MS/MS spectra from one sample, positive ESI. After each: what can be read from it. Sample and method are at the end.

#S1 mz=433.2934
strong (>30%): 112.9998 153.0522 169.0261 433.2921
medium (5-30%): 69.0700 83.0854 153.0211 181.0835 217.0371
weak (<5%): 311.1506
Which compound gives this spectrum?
Ion formula probably C24H42NaO5+. A better scan would help confirm this. Elutes at 500 s.
Peak assignments: m/z 69.0700 C5H9+ | m/z 83.0854 C6H11+ | m/z 153.0522 C6H10NaO3+ | m/z 181.0835 C8H14NaO3+ | m/z 433.2921 precursor

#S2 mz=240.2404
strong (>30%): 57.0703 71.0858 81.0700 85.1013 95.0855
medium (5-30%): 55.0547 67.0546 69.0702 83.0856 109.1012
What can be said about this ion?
C16H31O+; most likely C16H32O2 as [M+H-H2O]+. No structure assigned. Likely class: Fatty Acyls. What was isolated is the M+1 isotope of that ion. Elutes at 496 s.

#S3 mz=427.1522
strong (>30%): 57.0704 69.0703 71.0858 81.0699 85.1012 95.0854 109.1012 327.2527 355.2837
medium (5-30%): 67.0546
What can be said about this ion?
Low-mass fragments fit 109.1012 C8H13+, 95.0854 C7H11+, 85.1012 C6H13+, 81.0699 C6H9+, 71.0858 C5H11+, 69.0703 C5H9+, 67.0546 C5H7+, 57.0704 C4H9+. Elutes at 531 s.

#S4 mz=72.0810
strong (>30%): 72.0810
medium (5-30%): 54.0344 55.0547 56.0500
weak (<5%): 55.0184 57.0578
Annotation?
C4H10N+; most likely C4H9N as [M+H]+. No structure assigned. Elutes at 712 s.
Peak assignments: m/z 55.0547 C4H7+ (NH3 lost) | m/z 56.0500 C3H6N+ (CH4 lost) | m/z 72.0810 precursor
Structure candidates for C4H9N [M+H]+, most likely first: Pyrrolidine, C1CCNC1, p=0.35 | 3-Buten-1-amine, C=CCCN, p=0.08 | cyclopropyl(methanidyl)azanium, [CH2-][NH2+]C1CC1, p=0.03 | not listed, p=0.54

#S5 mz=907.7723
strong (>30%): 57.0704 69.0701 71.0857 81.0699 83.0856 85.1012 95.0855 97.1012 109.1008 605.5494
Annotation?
Ion formula probably C57H104NaO6+. Elutes at 583 s.
Peak assignments: m/z 57.0704 C4H9+ | m/z 69.0701 C5H9+ | m/z 71.0857 C5H11+ | m/z 81.0699 C6H9+ | m/z 83.0856 C6H11+ | m/z 85.1012 C6H13+ | m/z 95.0855 C7H11+ | m/z 97.1012 C7H13+ | m/z 109.1008 C8H13+

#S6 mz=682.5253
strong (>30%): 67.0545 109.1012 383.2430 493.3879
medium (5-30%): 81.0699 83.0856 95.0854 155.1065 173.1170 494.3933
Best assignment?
Ion formula probably C39H72NO8+. Elutes at 586 s.
Peak assignments: m/z 67.0545 C5H7+ | m/z 81.0699 C6H9+ | m/z 83.0856 C6H11+ | m/z 95.0854 C7H11+ | m/z 109.1012 C8H13+ | m/z 155.1065 C9H15O2+ | m/z 173.1170 C9H17O3+ | m/z 383.2430 C21H35O6+ | m/z 493.3879 C30H53O5+

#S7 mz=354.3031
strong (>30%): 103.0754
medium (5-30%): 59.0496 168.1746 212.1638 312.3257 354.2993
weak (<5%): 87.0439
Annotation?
Low-mass fragments fit 103.0754 C5H11O2+, 59.0496 C3H7O+. Elutes at 570 s.

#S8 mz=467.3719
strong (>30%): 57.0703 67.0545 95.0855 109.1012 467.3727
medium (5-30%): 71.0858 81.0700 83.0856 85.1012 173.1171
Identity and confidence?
Ion formula probably C28H51O5+. Elutes at 555 s.
Peak assignments: m/z 57.0703 C4H9+ | m/z 67.0545 C5H7+ | m/z 71.0858 C5H11+ | m/z 81.0700 C6H9+ | m/z 83.0856 C6H11+ | m/z 85.1012 C6H13+ | m/z 95.0855 C7H11+ | m/z 109.1012 C8H13+ | m/z 173.1171 C9H17O3+ | m/z 467.3727 precursor

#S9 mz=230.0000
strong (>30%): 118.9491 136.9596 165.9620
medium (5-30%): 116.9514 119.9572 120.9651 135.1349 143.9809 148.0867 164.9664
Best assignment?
Likely inorganic or metal-containing ion. Elutes at 589 s.

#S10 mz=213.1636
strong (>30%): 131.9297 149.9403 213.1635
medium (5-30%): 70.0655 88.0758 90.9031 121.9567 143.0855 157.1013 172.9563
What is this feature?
Ion formula probably C16H21+. The call may need more than this one scan. Some main peaks are unassigned, so the spectrum may be mixed. Elutes at 515 s.

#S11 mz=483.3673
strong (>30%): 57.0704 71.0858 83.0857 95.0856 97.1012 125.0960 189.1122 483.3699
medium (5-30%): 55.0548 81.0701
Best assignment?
Tentative formulas, best first: C28H51O6+ (93% of fragment height). Top candidate: [M+H]+ of C28H50O6. Under C28H51O6+: fragments: 189.1122 C9H17O4+, 125.0960 C8H13O+, 97.1012 C7H13+, 95.0856 C7H11+, 83.0857 C6H11+, 81.0701 C6H9+, 71.0858 C5H11+, 57.0704 C4H9+, 55.0548 C4H7+. Elutes at 532 s.

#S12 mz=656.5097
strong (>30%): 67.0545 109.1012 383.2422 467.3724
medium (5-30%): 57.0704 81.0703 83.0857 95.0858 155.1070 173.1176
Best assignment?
C37H70NO8+; most likely C37H66O8 as [M+NH4]+. No structure assigned. Likely class: Glycerolipids. Elutes at 585 s.
Peak assignments: m/z 57.0704 C4H9+ | m/z 67.0545 C5H7+ | m/z 81.0703 C6H9+ | m/z 83.0857 C6H11+ | m/z 95.0858 C7H11+ | m/z 109.1012 C8H13+ | m/z 155.1070 C9H15O2+ | m/z 173.1176 C9H17O3+ | m/z 383.2422 C21H35O6+ | m/z 467.3724 C28H51O5+

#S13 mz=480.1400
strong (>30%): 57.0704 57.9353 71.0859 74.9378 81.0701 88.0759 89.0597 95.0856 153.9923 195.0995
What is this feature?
Low-mass fragments fit 95.0856 C7H11+, 89.0597 C4H9O2+, 88.0759 C4H10NO+, 81.0701 C6H9+, 71.0859 C5H11+, 57.0704 C4H9+. Possible markers: 89.0597 (polyethylene glycol unit). Elutes at 530 s.

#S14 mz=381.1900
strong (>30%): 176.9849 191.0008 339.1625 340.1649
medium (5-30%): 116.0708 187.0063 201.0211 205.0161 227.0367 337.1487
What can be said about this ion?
Low-mass fragments fit 116.0708 C5H10NO2+. Elutes at 510 s.

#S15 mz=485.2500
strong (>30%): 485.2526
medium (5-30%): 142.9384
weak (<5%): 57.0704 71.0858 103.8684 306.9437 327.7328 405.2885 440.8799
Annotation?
Low-mass fragments fit 71.0858 C5H11+, 57.0704 C4H9+. Tentative formulas, best first: C23H42KO8+ (50% of fragment height). Elutes at 544 s.

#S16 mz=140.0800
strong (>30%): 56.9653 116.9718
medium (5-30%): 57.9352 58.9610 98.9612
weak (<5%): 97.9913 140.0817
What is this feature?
C6H10N3O+; most likely C6H9N3O as [M+H]+. No structure assigned. Some main peaks are unassigned, so the spectrum may be mixed. Elutes at 716 s.

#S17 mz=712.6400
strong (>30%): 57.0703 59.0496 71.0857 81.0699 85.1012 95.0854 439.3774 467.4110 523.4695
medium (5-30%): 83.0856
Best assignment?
Low-mass fragments fit 95.0854 C7H11+, 85.1012 C6H13+, 83.0856 C6H11+, 81.0699 C6H9+, 71.0857 C5H11+, 59.0496 C3H7O+, 57.0703 C4H9+. Elutes at 580 s.

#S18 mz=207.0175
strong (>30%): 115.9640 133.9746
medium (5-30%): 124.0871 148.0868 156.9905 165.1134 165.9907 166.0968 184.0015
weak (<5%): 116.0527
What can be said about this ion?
Unknown. Elutes at 576 s.

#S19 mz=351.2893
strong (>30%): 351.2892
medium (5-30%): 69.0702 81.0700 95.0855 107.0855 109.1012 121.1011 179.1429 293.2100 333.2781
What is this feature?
Tentatively 3,4-Dimethyl-5-pentyl-2-furanundecanoic acid, CCCCCc1oc(CCCCCCCCCCC(=O)O)c(C)c1C or a related isomer (C22H38O3, [M+H]+). Elutes at 536 s.
Peak assignments: m/z 69.0702 C5H9+ | m/z 81.0700 C6H9+ | m/z 95.0855 C7H11+ | m/z 107.0855 C8H11+ | m/z 109.1012 C8H13+ | m/z 121.1011 C9H13+ | m/z 179.1429 C12H19O+ | m/z 293.2100 C18H29O3+ (C4H10 lost) | m/z 333.2781 C22H37O2+ (H2O lost) | m/z 351.2892 precursor
Structure candidates for C22H38O3 [M+H]+, most likely first: 3,4-Dimethyl-5-pentyl-2-furanundecanoic acid, CCCCCc1oc(CCCCCCCCCCC(=O)O)c(C)c1C, p=0.63 | not listed, p=0.37

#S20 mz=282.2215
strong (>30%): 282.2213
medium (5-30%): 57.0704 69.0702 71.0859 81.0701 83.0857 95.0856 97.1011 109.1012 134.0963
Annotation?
Ion formula probably C20H28N+. Elutes at 520 s.
Peak assignments: m/z 57.0704 C4H9+ | m/z 69.0702 C5H9+ | m/z 71.0859 C5H11+ | m/z 81.0701 C6H9+ | m/z 83.0857 C6H11+ | m/z 95.0856 C7H11+ | m/z 97.1011 C7H13+ | m/z 109.1012 C8H13+ | m/z 134.0963 C9H12N+ | m/z 282.2213 precursor

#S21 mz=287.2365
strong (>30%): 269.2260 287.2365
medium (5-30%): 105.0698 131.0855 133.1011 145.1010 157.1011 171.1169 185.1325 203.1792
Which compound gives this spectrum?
C20H31O+; most likely C20H32O2 as [M+H-H2O]+. No structure assigned. Elutes at 503 s.
Peak assignments: m/z 105.0698 C8H9+ | m/z 131.0855 C10H11+ | m/z 133.1011 C10H13+ | m/z 145.1010 C11H13+ | m/z 157.1011 C12H13+ | m/z 171.1169 C13H15+ | m/z 185.1325 C14H17+ | m/z 203.1792 C15H23+ (C5H8O lost) | m/z 269.2260 C20H29+ (H2O lost) | m/z 287.2365 precursor

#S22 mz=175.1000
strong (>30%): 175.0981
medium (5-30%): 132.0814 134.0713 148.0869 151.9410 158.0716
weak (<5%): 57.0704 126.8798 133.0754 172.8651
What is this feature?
Low-mass fragments fit 132.0814 C9H10N+, 57.0704 C4H9+. Elutes at 596 s.

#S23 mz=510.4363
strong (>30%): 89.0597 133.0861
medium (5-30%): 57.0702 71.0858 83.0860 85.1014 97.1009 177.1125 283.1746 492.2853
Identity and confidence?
Tentatively CCCCCCCCCCCCCCCOCCOCCOCCOCCOCCOCCO or a related isomer (C27H56O7, [M+NH4]+). Likely class: Organooxygen compounds. Elutes at 554 s.
Peak assignments: m/z 57.0702 C4H9+ | m/z 71.0858 C5H11+ | m/z 83.0860 C6H11+ | m/z 85.1014 C6H13+ | m/z 97.1009 C7H13+ | m/z 283.1746 C12H27O7+
Structure candidates for C27H56O7 [M+NH4]+, most likely first: CCCCCCCCCCCCCCCOCCOCCOCCOCCOCCOCCO, p=0.38 | not listed, p=0.62

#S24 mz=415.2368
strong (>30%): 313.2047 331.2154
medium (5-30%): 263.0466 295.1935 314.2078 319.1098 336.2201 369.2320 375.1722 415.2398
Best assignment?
Tentative formulas, best first: C19H35N4O4S+ (76% of fragment height). Elutes at 495 s.

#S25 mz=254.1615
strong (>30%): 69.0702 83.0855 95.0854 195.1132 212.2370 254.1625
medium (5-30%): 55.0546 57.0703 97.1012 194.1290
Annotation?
Low-mass fragments fit 97.1012 C7H13+, 95.0854 C7H11+, 83.0855 C6H11+, 69.0702 C5H9+, 57.0703 C4H9+, 55.0546 C4H7+. Elutes at 545 s.

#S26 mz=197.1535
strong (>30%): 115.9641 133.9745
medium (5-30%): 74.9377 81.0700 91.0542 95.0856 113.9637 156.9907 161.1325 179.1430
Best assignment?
The ion is C12H21O2+. Some main peaks are unassigned, so the spectrum may be mixed. Elutes at 508 s.

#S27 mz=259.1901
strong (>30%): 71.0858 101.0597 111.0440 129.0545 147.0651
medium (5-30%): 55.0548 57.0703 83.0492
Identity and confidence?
[M+H]+ of C14H26O4; probably Mono(2-ethylhexyl) adipate, CCCCC(CC)COC(=O)CCCCC(=O)O or a near isomer. Likely class: Fatty Acyls. Elutes at 558 s.
Peak assignments: m/z 55.0548 C4H7+ | m/z 57.0703 C4H9+ | m/z 71.0858 C5H11+ | m/z 83.0492 C5H7O+ | m/z 101.0597 C5H9O2+ | m/z 111.0440 C6H7O2+ | m/z 129.0545 C6H9O3+ | m/z 147.0651 C6H11O4+
Structure candidates for C14H26O4 [M+H]+, most likely first: Mono(2-ethylhexyl) adipate, CCCCC(CC)COC(=O)CCCCC(=O)O, p=0.40 | Diisobutyl adipate, CC(C)COC(=O)CCCCC(=O)OCC(C)C, p=0.04 | not listed, p=0.56

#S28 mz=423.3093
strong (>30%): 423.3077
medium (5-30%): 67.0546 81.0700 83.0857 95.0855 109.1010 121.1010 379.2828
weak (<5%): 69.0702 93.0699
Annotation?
Tentative formulas, best first: C25H43O5+ (84% of fragment height). Under C25H43O5+: assigned ions: 379.2828 C23H39O4+, 121.1010 C9H13+, 109.1010 C8H13+, 95.0855 C7H11+, 93.0699 C7H9+, 83.0857 C6H11+, 81.0700 C6H9+, 69.0702 C5H9+, 67.0546 C5H7+. Elutes at 498 s.

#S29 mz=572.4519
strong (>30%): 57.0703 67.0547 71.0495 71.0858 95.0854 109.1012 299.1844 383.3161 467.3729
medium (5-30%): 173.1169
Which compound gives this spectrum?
Ion formula probably C32H62NO7+. Elutes at 584 s.
Peak assignments: m/z 57.0703 C4H9+ | m/z 67.0547 C5H7+ | m/z 71.0495 C4H7O+ | m/z 71.0858 C5H11+ | m/z 95.0854 C7H11+ | m/z 109.1012 C8H13+ | m/z 173.1169 C9H17O3+ | m/z 299.1844 C16H27O5+ | m/z 383.3161 C23H43O4+ | m/z 467.3729 C28H51O5+

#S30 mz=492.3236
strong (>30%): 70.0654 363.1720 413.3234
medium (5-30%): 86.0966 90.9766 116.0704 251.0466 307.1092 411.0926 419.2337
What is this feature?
Ion formula probably C28H47NO4P+. This ion alone may not settle the call. Elutes at 523 s.

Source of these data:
Organism or sample type: Escherichia coli
Acquired on: Q Exactive
Preparation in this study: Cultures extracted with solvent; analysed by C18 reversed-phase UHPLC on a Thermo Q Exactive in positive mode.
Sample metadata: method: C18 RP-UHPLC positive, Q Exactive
Title: cheese cultures - Jan 2018
